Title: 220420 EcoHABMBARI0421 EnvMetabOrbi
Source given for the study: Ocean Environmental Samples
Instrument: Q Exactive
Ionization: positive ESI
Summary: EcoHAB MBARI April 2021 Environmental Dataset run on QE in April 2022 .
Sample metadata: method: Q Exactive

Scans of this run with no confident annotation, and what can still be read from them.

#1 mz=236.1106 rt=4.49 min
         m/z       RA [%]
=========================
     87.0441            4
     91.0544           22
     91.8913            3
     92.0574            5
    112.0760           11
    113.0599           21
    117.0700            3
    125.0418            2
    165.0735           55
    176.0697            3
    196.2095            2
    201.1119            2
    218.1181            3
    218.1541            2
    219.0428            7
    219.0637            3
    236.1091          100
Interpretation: Fragments with one fitting formula: 112.0760 C6H10NO+, 91.0544 C7H7+.

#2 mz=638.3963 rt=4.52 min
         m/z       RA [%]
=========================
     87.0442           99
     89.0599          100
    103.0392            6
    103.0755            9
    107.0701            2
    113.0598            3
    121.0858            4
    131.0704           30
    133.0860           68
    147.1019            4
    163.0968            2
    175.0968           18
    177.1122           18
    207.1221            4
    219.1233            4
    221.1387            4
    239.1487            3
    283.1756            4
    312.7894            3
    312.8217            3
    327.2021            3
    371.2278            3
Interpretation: Ion C27H60NO15+, likely [M+NH4]+ of C27H56O15; structure open.
Peaks:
  m/z 177.1122 C8H17O4+
  m/z 175.0968 C8H15O4+
  m/z 133.0860 C6H13O3+
  m/z 131.0704 C6H11O3+
  m/z 121.0858 C5H13O3+
  m/z 103.0755 C5H11O2+
  m/z 103.0392 C4H7O3+
  m/z 89.0599 C4H9O2+
  m/z 87.0442 C4H7O2+

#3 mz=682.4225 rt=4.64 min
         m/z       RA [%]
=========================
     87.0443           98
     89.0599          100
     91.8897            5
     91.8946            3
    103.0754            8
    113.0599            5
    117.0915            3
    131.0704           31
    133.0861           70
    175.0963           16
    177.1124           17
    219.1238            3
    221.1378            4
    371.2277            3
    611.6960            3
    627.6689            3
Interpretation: Ion C29H64NO16+, likely [M+NH4]+ of C29H60O16; structure open.
Peaks:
  m/z 221.1378 C10H21O5+
  m/z 177.1124 C8H17O4+
  m/z 175.0963 C8H15O4+
  m/z 133.0861 C6H13O3+
  m/z 131.0704 C6H11O3+
  m/z 113.0599 C6H9O2+
  m/z 103.0754 C5H11O2+
  m/z 89.0599 C4H9O2+
  m/z 87.0443 C4H7O2+

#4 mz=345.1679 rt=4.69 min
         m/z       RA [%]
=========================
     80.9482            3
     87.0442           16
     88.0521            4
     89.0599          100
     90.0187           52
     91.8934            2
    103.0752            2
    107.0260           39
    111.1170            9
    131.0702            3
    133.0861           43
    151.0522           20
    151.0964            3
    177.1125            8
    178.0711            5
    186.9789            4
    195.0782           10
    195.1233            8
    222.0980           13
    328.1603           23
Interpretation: [M+H]+ of C14H29ClO7; best candidate, uncertain: OCCOCCOCCOCCOCCOCCOCCCl. Class: Organooxygen compounds.
Structure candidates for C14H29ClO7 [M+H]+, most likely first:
  0.57 OCCOCCOCCOCCOCCOCCOCCCl
  0.43 other
Peaks:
  m/z 195.1233 C8H19O5+
  m/z 195.0782 C8H16ClO3+
  m/z 177.1125 C8H17O4+
  m/z 151.0522 C6H12ClO2+
  m/z 133.0861 C6H13O3+
  m/z 111.1170 C8H15+
  m/z 107.0260 C4H8ClO+
  m/z 89.0599 C4H9O2+
  m/z 87.0442 C4H7O2+

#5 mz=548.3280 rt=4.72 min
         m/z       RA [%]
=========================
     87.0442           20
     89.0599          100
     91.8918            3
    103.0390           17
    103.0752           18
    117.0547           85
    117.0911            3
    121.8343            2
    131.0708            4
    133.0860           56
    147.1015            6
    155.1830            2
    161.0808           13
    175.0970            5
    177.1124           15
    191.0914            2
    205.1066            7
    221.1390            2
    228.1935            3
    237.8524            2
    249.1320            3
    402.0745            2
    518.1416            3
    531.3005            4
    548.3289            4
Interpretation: [M+NH4]+ of C23H46O13, probably COC(=O)COCCOCCOCCOCCOCCOCCOCCOCCOCCOCCO. Class: Carboxylic acids and derivatives.
Structure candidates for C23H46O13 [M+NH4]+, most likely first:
  0.71 COC(=O)COCCOCCOCCOCCOCCOCCOCCOCCOCCOCCO
  0.04 O=C(O)CCOCCOCCOCCOCCOCCOCCOCCOCCOCCOCCO
  0.25 other
Peaks:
  m/z 548.3289 C23H50NO13+ (precursor)
  m/z 531.3005 C23H47O13+
  m/z 205.1066 C9H17O5+
  m/z 177.1124 C8H17O4+ (*CCOCCOCCOCCO)
  m/z 175.0970 C8H15O4+
  m/z 161.0808 C7H13O4+
  m/z 147.1015 C7H15O3+
  m/z 133.0860 C6H13O3+ (*CCOCCOCCO)
  m/z 131.0708 C6H11O3+
  m/z 117.0547 C5H9O3+
  m/z 103.0752 C5H11O2+
  m/z 103.0390 C4H7O3+
  m/z 89.0599 C4H9O2+ (*CCOCCO)
  m/z 87.0442 C4H7O2+

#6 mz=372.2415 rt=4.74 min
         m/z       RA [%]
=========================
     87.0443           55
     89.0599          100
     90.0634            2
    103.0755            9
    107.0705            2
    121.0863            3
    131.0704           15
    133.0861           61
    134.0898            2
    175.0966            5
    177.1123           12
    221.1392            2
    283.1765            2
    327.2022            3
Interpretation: Fragments with one fitting formula: 133.0861 C6H13O3+, 131.0704 C6H11O3+, 103.0755 C5H11O2+, 89.0599 C4H9O2+, 87.0443 C4H7O2+.

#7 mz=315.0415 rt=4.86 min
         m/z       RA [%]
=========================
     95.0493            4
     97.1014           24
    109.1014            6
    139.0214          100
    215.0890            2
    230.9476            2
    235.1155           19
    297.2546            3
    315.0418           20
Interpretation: Fragments with one fitting formula: 109.1014 C8H13+, 97.1014 C7H13+. Candidate ion formulas, none certain: C14H20BrOS+ 0.08.

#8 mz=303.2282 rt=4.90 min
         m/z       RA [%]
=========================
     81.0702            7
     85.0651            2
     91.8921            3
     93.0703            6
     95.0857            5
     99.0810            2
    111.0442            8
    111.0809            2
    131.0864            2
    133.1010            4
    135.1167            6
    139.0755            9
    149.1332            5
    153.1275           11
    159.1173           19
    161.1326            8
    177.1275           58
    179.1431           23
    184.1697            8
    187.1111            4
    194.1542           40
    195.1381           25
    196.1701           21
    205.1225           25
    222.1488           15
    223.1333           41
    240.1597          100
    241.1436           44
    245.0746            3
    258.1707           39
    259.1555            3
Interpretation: Precursor loses C2H7N to 258.1707. Fragments with one fitting formula: 153.1275 C10H17O+, 139.0755 C8H11O2+, 135.1167 C10H15+, 111.0442 C6H7O2+, 95.0857 C7H11+, 93.0703 C7H9+, 81.0702 C6H9+. Candidate ion formulas, none certain: C15H31N2O4+ 0.34.
